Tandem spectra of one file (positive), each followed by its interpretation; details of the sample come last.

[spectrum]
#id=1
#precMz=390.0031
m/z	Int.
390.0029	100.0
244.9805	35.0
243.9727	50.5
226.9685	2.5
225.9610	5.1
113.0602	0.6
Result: Reads as inorganic or metal-containing ion. (p = 0.65). Eluted at 2.0 min.

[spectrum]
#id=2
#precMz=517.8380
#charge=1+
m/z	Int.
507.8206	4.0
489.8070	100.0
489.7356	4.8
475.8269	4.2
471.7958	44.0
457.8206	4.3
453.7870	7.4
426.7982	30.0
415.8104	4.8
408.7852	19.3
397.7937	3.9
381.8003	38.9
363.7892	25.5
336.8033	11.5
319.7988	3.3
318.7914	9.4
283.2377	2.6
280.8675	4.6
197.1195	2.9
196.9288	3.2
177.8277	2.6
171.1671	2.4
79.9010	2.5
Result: Reads as inorganic or metal-containing ion. (p = 0.80). Eluted at 2.2 min.

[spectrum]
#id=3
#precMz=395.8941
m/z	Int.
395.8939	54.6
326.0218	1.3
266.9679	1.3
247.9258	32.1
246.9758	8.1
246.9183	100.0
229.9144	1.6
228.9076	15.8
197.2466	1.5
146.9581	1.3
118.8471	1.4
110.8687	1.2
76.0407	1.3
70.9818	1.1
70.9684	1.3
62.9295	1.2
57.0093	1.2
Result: Reads as inorganic or metal-containing ion. (p = 0.65). Eluted at 2.2 min.

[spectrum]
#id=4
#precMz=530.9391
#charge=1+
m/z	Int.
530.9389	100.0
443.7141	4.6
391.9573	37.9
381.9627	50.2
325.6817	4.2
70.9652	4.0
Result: Reads as inorganic or metal-containing ion. (p = 0.65). Eluted at 2.2 min.

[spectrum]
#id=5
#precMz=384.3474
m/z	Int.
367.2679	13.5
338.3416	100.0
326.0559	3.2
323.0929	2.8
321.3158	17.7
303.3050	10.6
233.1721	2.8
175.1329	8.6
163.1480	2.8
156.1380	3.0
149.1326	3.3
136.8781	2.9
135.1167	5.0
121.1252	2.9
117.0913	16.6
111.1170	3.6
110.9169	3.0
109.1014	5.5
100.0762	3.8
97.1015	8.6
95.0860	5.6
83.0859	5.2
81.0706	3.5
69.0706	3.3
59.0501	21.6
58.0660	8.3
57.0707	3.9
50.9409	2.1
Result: Ion formula C23H46NO3+; adduct and structure open. Eluted at 2.2 min.

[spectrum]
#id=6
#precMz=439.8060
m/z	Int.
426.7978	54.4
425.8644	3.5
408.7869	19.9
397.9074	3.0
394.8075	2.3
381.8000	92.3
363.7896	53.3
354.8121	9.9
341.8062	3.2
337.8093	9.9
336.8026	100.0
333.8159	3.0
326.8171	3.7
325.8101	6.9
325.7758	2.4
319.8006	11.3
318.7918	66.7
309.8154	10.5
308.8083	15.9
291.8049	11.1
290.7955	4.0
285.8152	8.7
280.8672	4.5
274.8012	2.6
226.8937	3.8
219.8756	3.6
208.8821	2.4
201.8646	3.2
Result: Reads as inorganic or metal-containing ion. (p = 0.80). Eluted at 2.2 min.

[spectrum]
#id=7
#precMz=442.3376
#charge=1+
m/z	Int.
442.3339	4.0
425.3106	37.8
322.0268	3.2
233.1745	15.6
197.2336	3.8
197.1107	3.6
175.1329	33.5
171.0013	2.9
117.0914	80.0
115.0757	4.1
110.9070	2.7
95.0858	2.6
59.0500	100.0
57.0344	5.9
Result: [M+NH4]+ of C21H44O8, probably PPG (7), CC(O)COC(C)COC(C)COC(C)COC(C)COC(C)COC(C)CO. (p = 0.85). Eluted at 2.2 min.
Peak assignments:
175.1329 C9H19O3+
117.0914 C6H13O2+
115.0757 C6H11O2+
59.0500 C3H7O+
57.0344 C3H5O+
Possible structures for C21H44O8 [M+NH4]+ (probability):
PPG (7), CC(O)COC(C)COC(C)COC(C)COC(C)COC(C)COC(C)CO 85%
CC(O)COCC(C)OCC(C)OCC(C)OCC(C)OCC(C)OCC(C)O 3%
something else 12%

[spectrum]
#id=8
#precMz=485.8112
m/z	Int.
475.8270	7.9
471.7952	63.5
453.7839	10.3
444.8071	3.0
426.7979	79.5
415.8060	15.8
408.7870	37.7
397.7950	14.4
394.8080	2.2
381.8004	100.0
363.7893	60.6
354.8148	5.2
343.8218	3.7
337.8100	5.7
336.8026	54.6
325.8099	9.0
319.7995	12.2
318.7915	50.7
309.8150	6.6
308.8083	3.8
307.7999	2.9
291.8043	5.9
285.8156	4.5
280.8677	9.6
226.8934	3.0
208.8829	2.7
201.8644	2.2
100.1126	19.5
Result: Reads as inorganic or metal-containing ion. (p = 0.80). Eluted at 2.3 min.

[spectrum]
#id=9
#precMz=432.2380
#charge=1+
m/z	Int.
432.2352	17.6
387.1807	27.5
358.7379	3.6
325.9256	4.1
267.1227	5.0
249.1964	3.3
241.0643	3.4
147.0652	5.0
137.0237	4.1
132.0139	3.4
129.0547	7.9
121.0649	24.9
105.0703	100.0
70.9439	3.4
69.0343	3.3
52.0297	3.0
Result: Best ion formula, uncertain: C24H34NO6+. (p = 0.85). Eluted at 2.3 min.
Peak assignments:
432.2352 C24H34NO6+ precursor
387.1807 C22H27O6+
147.0652 C6H11O4+
137.0237 C7H5O3+
129.0547 C6H9O3+
121.0649 C8H9O+
105.0703 C8H9+

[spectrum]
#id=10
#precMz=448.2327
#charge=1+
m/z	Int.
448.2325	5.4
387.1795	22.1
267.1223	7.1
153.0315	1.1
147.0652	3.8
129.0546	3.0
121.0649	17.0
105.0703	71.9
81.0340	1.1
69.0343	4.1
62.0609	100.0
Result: Small ions: 121.0649 C8H9O+, 105.0703 C8H9+, 62.0609 C2H8NO+. No formula scored well. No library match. Eluted at 2.3 min.

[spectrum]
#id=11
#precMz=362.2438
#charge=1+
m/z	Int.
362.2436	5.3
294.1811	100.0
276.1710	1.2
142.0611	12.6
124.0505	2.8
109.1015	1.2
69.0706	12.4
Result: Best ion formula, uncertain: C20H32N3O3+. Eluted at 2.3 min.

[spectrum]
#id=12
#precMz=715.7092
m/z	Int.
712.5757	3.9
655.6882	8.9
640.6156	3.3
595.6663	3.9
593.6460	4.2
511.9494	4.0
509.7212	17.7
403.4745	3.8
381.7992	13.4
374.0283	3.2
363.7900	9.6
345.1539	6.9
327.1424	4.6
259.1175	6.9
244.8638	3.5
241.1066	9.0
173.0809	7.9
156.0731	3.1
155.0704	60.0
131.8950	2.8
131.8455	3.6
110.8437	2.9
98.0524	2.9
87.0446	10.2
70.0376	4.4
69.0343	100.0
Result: Small ions: 87.0446 C4H7O2+, 69.0343 C4H5O+. No formula scored well. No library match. Eluted at 2.3 min.

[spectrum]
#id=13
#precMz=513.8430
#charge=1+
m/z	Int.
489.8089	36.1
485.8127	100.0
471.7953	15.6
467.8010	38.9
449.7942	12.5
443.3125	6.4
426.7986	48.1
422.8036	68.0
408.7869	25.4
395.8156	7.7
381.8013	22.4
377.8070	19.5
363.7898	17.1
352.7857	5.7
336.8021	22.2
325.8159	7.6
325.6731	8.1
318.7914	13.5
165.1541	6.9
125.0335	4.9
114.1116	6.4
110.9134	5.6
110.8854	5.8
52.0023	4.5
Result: Reads as inorganic or metal-containing ion. (p = 0.80). Eluted at 2.3 min.

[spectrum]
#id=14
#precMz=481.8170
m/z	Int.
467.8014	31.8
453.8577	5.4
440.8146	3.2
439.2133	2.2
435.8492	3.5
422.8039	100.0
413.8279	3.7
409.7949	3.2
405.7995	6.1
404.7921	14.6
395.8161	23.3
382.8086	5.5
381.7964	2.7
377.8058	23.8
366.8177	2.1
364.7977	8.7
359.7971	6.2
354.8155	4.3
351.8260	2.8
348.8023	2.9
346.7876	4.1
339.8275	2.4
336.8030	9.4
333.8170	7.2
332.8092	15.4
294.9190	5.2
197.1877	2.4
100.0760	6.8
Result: Reads as inorganic or metal-containing ion. (p = 0.80). Eluted at 2.3 min.

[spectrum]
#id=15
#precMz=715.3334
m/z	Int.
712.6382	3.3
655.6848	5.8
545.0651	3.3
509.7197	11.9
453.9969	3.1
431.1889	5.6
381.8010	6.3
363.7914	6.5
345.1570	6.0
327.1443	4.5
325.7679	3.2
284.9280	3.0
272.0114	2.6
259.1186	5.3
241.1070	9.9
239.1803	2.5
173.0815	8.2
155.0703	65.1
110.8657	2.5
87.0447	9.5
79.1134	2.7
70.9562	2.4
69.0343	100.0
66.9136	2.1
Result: Small ions: 87.0447 C4H7O2+, 69.0343 C4H5O+. No formula scored well. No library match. Eluted at 2.3 min.

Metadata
Organism or sample type: Natronolimnobius innermongolicus
MS platform: Q Exactive
Study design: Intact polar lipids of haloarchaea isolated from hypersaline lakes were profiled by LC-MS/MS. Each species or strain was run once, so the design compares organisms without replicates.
Sample metadata: strain: JCM 12255; material: archaeal cells, intact polar lipids
Study: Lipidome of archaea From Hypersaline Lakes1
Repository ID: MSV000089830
